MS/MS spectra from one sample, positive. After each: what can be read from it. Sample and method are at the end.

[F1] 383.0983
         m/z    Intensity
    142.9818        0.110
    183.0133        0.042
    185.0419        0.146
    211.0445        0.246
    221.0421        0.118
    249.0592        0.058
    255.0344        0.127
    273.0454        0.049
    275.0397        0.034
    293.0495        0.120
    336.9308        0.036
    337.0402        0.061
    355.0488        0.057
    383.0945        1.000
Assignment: No confident match or formula. RT 0.7 min.

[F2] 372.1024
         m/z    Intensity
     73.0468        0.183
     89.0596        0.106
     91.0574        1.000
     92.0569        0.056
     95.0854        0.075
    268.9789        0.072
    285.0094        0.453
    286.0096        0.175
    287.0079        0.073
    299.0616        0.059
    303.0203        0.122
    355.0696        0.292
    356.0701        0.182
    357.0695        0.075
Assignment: Low-mass fragments fit 95.0854 C7H11+, 89.0596 C4H9O2+. RT 0.2 min.

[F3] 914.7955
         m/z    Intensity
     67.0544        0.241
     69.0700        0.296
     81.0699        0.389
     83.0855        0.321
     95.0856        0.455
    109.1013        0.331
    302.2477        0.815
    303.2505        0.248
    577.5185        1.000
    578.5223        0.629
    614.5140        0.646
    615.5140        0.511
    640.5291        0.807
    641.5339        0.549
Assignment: Low-mass fragments fit 109.1013 C8H13+, 95.0856 C7H11+, 83.0855 C6H11+, 81.0699 C6H9+, 69.0700 C5H9+, 67.0544 C5H7+. RT 10.3 min.

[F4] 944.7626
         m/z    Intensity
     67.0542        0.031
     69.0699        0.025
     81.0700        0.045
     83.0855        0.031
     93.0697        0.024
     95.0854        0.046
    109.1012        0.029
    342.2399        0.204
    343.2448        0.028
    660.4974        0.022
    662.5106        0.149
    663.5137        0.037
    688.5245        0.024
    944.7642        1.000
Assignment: Low-mass fragments fit 109.1012 C8H13+, 95.0854 C7H11+, 93.0697 C7H9+, 83.0855 C6H11+, 81.0700 C6H9+, 69.0699 C5H9+, 67.0542 C5H7+. RT 11.4 min.

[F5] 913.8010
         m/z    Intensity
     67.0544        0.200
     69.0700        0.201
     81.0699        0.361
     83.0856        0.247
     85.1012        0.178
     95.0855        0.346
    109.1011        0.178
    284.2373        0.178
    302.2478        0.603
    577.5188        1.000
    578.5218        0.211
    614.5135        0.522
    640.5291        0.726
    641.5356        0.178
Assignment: Low-mass fragments fit 109.1011 C8H13+, 95.0855 C7H11+, 85.1012 C6H13+, 83.0856 C6H11+, 81.0699 C6H9+, 69.0700 C5H9+, 67.0544 C5H7+. RT 10.9 min.

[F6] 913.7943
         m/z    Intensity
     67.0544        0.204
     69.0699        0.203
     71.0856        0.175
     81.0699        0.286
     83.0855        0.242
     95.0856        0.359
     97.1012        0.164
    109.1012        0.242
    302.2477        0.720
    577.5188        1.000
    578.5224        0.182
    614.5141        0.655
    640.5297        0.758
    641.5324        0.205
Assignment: Low-mass fragments fit 109.1012 C8H13+, 97.1012 C7H13+, 95.0856 C7H11+, 83.0855 C6H11+, 81.0699 C6H9+, 71.0856 C5H11+, 69.0699 C5H9+, 67.0544 C5H7+. RT 10.5 min.

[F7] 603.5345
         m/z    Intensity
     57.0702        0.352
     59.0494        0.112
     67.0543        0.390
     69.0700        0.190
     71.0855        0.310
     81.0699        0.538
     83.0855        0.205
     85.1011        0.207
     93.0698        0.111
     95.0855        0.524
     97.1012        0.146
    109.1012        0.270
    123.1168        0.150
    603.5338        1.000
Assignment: Ion C39H71O4+, likely [M+H-H2O]+ of C39H72O5; structure open. Class: Glycerolipids. Confidence 0.90. RT 9.3 min.
Fragment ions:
  57.0702: C4H9+
  59.0494: C3H7O+
  67.0543: C5H7+
  69.0700: C5H9+
  71.0855: C5H11+
  81.0699: C6H9+
  83.0855: C6H11+
  85.1011: C6H13+
  93.0698: C7H9+
  95.0855: C7H11+
  97.1012: C7H13+
  109.1012: C8H13+
  123.1168: C9H15+
  603.5338: precursor

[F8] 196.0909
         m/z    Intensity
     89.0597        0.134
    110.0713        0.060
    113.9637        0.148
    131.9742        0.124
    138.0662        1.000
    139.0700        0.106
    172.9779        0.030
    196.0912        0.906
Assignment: Low-mass fragments fit 110.0713 C5H8N3+. RT 1.5 min.

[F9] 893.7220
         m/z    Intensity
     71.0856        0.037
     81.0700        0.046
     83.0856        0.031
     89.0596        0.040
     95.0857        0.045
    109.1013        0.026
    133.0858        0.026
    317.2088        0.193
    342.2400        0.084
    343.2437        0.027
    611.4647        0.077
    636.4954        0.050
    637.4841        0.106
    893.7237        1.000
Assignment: Low-mass fragments fit 133.0858 C6H13O3+, 109.1013 C8H13+, 95.0857 C7H11+, 89.0596 C4H9O2+, 83.0856 C6H11+, 81.0700 C6H9+, 71.0856 C5H11+. RT 11.2 min.

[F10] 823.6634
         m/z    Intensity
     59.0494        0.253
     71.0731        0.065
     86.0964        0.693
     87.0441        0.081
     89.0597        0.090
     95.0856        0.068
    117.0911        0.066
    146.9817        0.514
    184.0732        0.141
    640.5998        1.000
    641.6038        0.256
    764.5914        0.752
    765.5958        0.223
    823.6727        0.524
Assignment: Losses from the precursor: C3H9N to 764.5914. Low-mass fragments fit 117.0911 C6H13O2+, 95.0856 C7H11+, 89.0597 C4H9O2+, 87.0441 C4H7O2+, 86.0964 C5H12N+, 59.0494 C3H7O+. RT 9.3 min.

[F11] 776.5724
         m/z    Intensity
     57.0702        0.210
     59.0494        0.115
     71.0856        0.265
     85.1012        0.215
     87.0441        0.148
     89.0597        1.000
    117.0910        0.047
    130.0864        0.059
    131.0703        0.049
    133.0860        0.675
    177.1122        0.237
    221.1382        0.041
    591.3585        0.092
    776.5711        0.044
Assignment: Best ion formula, uncertain: C38H82NO14+. Confidence 0.50. RT 7.1 min.
Fragment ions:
  57.0702: C4H9+
  59.0494: C3H7O+
  71.0856: C5H11+
  85.1012: C6H13+
  87.0441: C4H7O2+
  89.0597: C4H9O2+
  117.0910: C6H13O2+
  131.0703: C6H11O3+
  133.0860: C6H13O3+
  177.1122: C8H17O4+
  221.1382: C10H21O5+
  591.3585: C26H55O14+
  776.5711: precursor
Candidates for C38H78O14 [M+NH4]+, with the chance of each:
  CCCCCCCCCCCCOCCOCCOCCOCCOCCOCCOCCOCCOCCOCCOCCOCCOCCO (42%)
  none of these (58%)

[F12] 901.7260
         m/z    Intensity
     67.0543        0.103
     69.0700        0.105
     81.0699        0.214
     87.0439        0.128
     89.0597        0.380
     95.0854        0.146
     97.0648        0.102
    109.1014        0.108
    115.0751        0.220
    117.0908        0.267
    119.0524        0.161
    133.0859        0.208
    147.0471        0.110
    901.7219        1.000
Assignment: Low-mass fragments fit 133.0859 C6H13O3+, 117.0908 C6H13O2+, 115.0751 C6H11O2+, 109.1014 C8H13+, 97.0648 C6H9O+, 95.0854 C7H11+, 89.0597 C4H9O2+, 87.0439 C4H7O2+, 81.0699 C6H9+, 69.0700 C5H9+, 67.0543 C5H7+. RT 11.1 min.

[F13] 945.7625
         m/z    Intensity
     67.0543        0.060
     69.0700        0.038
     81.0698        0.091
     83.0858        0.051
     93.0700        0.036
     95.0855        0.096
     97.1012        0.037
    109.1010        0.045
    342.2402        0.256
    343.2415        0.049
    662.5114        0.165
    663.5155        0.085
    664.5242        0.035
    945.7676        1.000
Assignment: Best ion formula, uncertain: C53H106N2O9P+. Confidence 0.55. RT 11.6 min.
Fragment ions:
  67.0543: C5H7+
  69.0700: C5H9+
  81.0698: C6H9+
  83.0858: C6H11+
  93.0700: C7H9+
  95.0855: C7H11+
  97.1012: C7H13+
  109.1010: C8H13+
  342.2402: C15H37NO5P+
  662.5114: C36H73NO7P+
  945.7676: precursor

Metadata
MS platform: Q Exactive
Run details: method: C18 positive ESI Q Exactive Plus; run type: pooled QC
Dataset: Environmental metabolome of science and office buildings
Keywords: built environment
MassIVE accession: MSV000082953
